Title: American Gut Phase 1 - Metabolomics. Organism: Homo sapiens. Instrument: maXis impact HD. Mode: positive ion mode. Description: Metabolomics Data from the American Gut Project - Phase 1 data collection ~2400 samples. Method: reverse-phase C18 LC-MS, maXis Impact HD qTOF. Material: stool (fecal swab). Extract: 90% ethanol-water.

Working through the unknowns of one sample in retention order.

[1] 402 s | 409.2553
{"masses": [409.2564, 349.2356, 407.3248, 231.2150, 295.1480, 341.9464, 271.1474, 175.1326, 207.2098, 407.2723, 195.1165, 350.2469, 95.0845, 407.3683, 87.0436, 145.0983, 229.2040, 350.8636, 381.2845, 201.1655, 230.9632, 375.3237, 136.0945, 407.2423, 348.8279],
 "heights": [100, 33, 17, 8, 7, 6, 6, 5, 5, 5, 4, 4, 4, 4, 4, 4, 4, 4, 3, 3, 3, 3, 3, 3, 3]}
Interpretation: Best ion formula, uncertain: C21H38NaO6+.

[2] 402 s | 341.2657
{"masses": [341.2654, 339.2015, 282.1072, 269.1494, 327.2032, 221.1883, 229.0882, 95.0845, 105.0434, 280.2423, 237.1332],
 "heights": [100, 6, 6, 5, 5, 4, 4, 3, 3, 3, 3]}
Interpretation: Ion formula C18H38NaO4+; adduct and structure open. This ion alone may not settle the call.

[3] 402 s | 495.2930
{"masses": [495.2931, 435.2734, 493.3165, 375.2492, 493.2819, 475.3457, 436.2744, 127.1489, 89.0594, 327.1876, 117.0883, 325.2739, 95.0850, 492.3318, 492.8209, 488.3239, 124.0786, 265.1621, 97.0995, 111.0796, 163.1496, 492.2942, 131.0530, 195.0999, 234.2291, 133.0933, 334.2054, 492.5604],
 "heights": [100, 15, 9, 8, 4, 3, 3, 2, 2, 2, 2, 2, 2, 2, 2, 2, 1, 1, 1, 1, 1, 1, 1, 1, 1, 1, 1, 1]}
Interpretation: Best ion formula, uncertain: C25H44NaO8+. Estimated probability 0.60.
Fragment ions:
- 495.2931: precursor
- 375.2492: C21H36NaO4+
- 325.2739: C20H37O3+
- 195.0999: C9H16NaO3+
- 127.1489: C9H19+
- 111.0796: C7H11O+
- 95.0850: C7H11+
- 89.0594: C4H9O2+

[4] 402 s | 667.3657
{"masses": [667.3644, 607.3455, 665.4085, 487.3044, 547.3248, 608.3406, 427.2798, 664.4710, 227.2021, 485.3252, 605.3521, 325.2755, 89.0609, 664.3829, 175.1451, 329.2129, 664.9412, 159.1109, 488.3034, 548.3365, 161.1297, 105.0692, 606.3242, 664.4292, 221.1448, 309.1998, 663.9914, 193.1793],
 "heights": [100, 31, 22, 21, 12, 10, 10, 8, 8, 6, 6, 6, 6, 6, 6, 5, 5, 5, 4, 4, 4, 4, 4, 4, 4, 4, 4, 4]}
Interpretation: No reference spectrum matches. No formula scored well. Losses from the precursor: C2H4O2 to 607.3455, C6H12O6 to 487.3044. Fragments with one fitting formula: 105.0692 C8H9+.

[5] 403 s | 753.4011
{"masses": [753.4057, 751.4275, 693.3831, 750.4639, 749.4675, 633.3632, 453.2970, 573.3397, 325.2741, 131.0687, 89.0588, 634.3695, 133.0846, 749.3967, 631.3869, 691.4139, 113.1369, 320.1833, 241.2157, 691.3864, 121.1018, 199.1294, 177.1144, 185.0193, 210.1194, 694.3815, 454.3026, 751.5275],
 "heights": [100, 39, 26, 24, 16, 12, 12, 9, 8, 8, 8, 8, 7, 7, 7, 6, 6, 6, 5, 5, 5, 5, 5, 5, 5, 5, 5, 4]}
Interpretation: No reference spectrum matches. No formula scored well. Losses from the precursor: C6H12O6 to 573.3397. Fragments with one fitting formula: 121.1018 C9H13+, 89.0588 C4H9O2+. Possible markers: 89.0588 (polyethylene glycol unit).

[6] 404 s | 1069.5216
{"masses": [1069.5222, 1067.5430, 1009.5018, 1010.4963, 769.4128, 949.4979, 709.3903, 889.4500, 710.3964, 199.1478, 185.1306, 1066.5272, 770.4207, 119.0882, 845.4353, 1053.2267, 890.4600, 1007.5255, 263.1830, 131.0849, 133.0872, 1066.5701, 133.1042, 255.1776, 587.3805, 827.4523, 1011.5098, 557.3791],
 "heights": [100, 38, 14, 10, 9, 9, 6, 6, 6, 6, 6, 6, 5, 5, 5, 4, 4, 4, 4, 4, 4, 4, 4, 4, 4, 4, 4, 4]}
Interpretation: Best ion formula, uncertain: C51H82NaO22+. This scan alone may not settle the call.

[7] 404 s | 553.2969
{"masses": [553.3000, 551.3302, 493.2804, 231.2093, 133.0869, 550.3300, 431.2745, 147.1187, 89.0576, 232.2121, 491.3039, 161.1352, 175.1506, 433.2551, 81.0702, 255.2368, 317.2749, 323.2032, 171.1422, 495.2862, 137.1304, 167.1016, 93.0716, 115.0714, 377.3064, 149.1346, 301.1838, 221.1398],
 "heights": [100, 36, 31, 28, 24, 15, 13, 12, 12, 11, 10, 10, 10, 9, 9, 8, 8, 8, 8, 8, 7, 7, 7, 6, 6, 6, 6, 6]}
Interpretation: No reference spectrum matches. No formula scored well. Fragments with one fitting formula: 81.0702 C6H9+.

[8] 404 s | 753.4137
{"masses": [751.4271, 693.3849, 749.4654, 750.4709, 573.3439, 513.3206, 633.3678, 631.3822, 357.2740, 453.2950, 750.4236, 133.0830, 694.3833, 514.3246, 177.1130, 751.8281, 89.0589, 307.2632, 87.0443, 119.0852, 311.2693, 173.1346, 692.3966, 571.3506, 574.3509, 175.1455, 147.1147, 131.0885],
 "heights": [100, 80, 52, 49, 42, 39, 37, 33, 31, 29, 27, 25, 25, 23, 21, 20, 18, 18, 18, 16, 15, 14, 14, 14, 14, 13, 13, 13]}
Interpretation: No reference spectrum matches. No formula scored well. Fragments with one fitting formula: 119.0852 C9H11+, 89.0589 C4H9O2+, 87.0443 C4H7O2+. Possible markers: 89.0589 (polyethylene glycol unit).

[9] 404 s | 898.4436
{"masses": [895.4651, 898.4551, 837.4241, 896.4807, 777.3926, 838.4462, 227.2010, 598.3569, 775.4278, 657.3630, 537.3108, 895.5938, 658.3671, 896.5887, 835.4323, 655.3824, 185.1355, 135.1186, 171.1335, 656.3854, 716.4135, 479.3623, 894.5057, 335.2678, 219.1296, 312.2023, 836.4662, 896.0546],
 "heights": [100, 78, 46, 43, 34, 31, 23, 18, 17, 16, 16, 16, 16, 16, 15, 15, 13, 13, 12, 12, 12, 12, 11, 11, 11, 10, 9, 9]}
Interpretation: Best ion formula, uncertain: C50H66NaO13+. The selected precursor is its M+1 isotope peak.

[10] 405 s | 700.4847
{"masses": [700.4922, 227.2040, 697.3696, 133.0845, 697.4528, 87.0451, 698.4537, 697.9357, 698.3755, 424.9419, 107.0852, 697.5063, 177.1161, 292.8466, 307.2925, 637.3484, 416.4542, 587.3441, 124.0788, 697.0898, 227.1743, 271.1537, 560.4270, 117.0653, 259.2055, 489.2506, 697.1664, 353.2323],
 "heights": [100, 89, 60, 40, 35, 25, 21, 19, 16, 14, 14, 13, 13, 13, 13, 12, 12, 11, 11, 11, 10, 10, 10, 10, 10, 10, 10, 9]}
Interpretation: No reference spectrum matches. No formula scored well. Fragments with one fitting formula: 117.0653 C4H9N2O2+, 107.0852 C8H11+.

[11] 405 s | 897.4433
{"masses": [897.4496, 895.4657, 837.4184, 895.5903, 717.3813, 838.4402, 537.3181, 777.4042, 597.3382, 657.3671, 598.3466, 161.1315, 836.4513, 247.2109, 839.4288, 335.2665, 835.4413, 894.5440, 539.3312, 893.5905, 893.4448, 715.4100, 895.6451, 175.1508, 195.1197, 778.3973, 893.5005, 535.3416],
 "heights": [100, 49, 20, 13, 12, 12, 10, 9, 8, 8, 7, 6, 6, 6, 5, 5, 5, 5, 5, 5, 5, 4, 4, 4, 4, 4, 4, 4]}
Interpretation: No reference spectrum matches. No formula scored well. Losses from the precursor: C2H4O2 to 837.4184, C6H12O6 to 717.3813. Fragments with one fitting formula: 161.1315 C12H17+.

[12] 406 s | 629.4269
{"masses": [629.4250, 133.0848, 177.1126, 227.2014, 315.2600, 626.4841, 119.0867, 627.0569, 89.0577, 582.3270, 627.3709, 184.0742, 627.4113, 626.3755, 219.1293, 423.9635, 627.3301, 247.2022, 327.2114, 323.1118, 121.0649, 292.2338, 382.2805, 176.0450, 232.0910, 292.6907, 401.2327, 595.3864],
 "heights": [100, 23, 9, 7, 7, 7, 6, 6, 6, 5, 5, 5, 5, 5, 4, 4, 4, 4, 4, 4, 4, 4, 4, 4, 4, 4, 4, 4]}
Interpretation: Best ion formula, uncertain: C34H61O10+.

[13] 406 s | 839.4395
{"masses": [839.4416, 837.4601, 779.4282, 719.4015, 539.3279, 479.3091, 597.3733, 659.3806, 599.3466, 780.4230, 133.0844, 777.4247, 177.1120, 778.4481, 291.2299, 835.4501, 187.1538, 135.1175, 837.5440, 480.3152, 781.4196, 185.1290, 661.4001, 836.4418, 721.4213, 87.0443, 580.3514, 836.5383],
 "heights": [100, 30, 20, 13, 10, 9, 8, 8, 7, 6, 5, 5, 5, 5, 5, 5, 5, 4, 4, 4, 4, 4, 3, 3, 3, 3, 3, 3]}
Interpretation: Best ion formula, uncertain: C41H68NaO16+. This scan alone may not settle the call.

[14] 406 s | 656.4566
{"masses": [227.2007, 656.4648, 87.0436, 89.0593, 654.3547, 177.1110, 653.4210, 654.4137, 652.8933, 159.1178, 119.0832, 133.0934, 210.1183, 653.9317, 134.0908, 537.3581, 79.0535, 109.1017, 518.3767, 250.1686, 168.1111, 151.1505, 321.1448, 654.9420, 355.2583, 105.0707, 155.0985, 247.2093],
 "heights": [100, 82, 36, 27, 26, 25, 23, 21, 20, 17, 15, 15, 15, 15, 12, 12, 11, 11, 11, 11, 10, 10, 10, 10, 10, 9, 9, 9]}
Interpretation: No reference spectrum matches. No formula scored well. Fragments with one fitting formula: 109.1017 C8H13+, 89.0593 C4H9O2+, 87.0436 C4H7O2+, 79.0535 C6H7+. Possible markers: 89.0593 (polyethylene glycol unit).

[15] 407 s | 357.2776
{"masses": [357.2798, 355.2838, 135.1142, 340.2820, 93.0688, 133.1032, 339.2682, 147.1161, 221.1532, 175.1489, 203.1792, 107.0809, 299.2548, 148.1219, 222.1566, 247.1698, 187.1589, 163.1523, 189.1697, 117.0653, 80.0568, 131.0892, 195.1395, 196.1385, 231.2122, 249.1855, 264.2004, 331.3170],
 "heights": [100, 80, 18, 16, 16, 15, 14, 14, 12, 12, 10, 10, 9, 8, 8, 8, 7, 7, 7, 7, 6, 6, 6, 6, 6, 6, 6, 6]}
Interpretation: Ion formula C24H37O2+; adduct and structure open. This scan alone may not settle the call.

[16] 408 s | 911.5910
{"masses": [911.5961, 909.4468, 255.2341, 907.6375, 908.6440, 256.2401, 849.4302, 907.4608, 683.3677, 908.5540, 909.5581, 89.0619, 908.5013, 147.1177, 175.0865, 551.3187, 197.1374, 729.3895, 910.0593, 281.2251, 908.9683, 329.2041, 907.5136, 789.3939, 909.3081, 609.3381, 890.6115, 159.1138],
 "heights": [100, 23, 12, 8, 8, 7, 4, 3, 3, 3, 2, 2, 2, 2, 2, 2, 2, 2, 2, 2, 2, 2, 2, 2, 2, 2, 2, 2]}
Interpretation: Ion formula C44H88NaO17+; adduct and structure open. This ion alone may not settle the call.

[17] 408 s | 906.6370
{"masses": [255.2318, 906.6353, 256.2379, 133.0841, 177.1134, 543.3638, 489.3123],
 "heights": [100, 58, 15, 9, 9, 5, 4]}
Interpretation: Best ion formula, uncertain: C44H92NO17+. This ion alone may not settle the call. Estimated probability 0.65.
Fragment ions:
- 906.6353: precursor
- 489.3123: C36H41O+
- 255.2318: C16H31O2+

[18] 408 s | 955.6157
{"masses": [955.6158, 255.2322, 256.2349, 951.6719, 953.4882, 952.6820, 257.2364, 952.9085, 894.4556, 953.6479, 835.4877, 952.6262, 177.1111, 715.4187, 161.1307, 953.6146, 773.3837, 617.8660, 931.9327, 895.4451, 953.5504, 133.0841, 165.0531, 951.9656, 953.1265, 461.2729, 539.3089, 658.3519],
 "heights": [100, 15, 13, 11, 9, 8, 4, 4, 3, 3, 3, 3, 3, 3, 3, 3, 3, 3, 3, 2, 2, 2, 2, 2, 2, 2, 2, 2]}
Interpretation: Ion formula C46H92NaO18+; adduct and structure open. This ion alone may not settle the call.

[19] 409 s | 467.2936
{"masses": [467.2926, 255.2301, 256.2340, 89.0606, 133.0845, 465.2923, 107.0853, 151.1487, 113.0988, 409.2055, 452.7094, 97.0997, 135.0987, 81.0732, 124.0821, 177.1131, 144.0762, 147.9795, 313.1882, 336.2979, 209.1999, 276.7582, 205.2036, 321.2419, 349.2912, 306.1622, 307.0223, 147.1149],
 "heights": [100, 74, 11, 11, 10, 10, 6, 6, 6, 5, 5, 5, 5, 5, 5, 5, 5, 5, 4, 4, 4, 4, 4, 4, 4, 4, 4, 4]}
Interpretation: Best ion formula, uncertain: C28H39N2O4+. This scan alone may not settle the call. Estimated probability 0.54.
Fragment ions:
- 467.2926: precursor
- 321.2419: C20H33O3+
- 255.2301: C16H31O2+
- 209.1999: C13H25N2+
- 151.1487: C11H19+
- 107.0853: C8H11+
